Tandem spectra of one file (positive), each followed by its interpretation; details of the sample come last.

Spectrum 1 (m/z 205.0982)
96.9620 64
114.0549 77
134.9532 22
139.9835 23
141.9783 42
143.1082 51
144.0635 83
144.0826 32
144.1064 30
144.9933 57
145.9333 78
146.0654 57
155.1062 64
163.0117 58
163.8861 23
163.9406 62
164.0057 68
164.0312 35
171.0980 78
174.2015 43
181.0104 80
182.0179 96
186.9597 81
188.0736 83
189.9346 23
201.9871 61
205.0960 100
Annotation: Best ion formula, uncertain: C11H13N2O2+. Some main peaks are unassigned, so the spectrum may be mixed. Observed at 1.0 min.

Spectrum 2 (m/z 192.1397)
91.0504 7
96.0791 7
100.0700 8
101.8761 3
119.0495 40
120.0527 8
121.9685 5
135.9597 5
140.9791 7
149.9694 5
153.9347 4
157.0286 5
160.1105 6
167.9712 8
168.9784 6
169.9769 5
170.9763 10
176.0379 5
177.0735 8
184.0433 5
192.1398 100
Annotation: Best ion formula, uncertain: C12H18NO+. Observed at 5.0 min.

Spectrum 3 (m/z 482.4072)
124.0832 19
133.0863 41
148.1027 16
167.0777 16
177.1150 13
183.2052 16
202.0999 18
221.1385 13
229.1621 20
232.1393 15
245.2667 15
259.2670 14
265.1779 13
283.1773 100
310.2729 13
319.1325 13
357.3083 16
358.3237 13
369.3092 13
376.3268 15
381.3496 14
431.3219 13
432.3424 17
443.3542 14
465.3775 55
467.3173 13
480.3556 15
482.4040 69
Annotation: Best ion formula, uncertain: C25H56NO7+. A better scan would help confirm this. Observed at 7.1 min.

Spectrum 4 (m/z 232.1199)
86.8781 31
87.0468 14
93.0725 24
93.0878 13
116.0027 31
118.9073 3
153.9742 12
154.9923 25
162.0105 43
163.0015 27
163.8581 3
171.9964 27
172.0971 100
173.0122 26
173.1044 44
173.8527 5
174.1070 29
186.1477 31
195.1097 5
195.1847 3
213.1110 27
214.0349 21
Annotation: Best ion formula, uncertain: C10H18NO5+. A better scan would help confirm this. Some main peaks are unassigned, so the spectrum may be mixed. Observed at 2.2 min.

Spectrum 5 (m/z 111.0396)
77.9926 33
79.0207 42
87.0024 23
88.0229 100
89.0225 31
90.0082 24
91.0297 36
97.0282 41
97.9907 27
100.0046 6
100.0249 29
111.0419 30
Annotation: Unassigned. Observed at 2.3 min.

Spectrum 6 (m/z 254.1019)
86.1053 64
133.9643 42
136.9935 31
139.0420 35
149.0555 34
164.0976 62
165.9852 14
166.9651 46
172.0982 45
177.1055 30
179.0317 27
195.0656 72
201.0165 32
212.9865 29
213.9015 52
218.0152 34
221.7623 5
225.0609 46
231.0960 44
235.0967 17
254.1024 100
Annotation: Best ion formula, uncertain: C10H17NNaO5+. This ion alone may not settle the call. Some main peaks are unassigned, so the spectrum may be mixed. Observed at 1.9 min.

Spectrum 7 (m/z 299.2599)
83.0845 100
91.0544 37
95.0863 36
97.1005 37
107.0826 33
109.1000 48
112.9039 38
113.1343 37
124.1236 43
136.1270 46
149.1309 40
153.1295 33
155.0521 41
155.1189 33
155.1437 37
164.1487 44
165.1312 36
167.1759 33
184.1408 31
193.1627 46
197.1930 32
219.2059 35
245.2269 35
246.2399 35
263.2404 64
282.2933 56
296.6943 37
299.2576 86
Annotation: Best ion formula, uncertain: C18H35O3+. Some main peaks are unassigned, so the spectrum may be mixed. Observed at 7.0 min.

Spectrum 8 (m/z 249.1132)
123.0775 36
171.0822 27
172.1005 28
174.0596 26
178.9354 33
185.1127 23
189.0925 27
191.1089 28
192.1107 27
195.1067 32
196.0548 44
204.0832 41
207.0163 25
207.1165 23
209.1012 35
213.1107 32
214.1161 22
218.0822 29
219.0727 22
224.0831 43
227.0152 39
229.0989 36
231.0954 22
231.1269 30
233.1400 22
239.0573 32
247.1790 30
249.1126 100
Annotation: Best ion formula, uncertain: C14H17O4+. A better scan would help confirm this. Some main peaks are unassigned, so the spectrum may be mixed. Observed at 2.8 min.

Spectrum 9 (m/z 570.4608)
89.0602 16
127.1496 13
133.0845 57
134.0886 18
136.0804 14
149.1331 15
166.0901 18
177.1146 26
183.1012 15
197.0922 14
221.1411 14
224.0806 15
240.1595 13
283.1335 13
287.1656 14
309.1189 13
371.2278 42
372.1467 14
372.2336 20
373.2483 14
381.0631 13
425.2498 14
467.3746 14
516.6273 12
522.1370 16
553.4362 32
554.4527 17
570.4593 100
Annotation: Best ion formula, uncertain: C29H64NO9+. This spectrum alone may not be enough to confirm it. Observed at 7.0 min.

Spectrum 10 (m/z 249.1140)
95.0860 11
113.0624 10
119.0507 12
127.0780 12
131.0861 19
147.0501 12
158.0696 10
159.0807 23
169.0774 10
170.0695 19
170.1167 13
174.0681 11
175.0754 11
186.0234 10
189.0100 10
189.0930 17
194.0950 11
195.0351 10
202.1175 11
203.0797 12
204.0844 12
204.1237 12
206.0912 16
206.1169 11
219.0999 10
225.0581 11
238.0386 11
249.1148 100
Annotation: Best ion formula, uncertain: C14H17O4+. Observed at 3.0 min.

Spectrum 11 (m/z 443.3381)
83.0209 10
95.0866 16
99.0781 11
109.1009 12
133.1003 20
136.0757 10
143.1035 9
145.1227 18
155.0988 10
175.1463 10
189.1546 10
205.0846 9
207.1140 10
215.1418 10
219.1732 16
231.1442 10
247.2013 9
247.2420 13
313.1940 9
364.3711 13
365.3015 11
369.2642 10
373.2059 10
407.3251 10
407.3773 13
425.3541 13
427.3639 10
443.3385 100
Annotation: Best ion formula, uncertain: C23H48NaO6+. This ion alone may not settle the call. Observed at 7.1 min.

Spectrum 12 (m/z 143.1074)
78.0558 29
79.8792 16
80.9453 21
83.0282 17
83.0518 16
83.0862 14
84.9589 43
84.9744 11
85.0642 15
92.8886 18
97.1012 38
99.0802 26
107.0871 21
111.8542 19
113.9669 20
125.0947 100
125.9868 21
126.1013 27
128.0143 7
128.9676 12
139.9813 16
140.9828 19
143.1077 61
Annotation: The ion is C8H15O2+. Observed at 1.4 min.

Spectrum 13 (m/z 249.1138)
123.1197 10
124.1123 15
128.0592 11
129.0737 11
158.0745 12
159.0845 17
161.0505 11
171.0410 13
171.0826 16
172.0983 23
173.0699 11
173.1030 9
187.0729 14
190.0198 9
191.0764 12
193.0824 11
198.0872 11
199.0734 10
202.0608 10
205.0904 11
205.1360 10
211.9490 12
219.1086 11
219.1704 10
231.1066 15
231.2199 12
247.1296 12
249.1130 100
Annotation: Best ion formula, uncertain: C14H17O4+. A better scan would help confirm this. Some main peaks are unassigned, so the spectrum may be mixed. Observed at 2.9 min.

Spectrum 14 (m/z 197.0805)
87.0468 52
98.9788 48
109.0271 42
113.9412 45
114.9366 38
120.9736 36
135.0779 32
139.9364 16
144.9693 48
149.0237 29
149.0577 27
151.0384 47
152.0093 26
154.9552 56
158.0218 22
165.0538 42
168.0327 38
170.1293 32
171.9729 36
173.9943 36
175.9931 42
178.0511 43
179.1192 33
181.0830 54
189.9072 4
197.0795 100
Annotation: Best ion formula, uncertain: C10H13O4+. A better scan would help confirm this. Some main peaks are unassigned, so the spectrum may be mixed. Observed at 2.2 min.

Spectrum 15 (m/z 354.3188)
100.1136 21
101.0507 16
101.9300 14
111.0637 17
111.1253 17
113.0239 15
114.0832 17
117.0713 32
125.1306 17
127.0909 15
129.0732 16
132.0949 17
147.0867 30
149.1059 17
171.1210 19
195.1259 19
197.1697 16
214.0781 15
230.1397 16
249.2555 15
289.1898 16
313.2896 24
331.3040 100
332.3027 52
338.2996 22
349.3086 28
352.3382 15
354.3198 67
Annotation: Low-mass fragments fit 117.0713 C9H9+, 113.0239 C5H5O3+, 100.1136 C6H14N+. Observed at 8.3 min.

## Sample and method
Source: Homo sapiens
Mass spectrometer: maXis
Preparation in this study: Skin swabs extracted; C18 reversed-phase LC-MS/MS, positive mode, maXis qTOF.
Material: skin swab
Method: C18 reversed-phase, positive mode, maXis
Project: Skin of the Hadza - C18-LC-MS/MS Positive Polarity
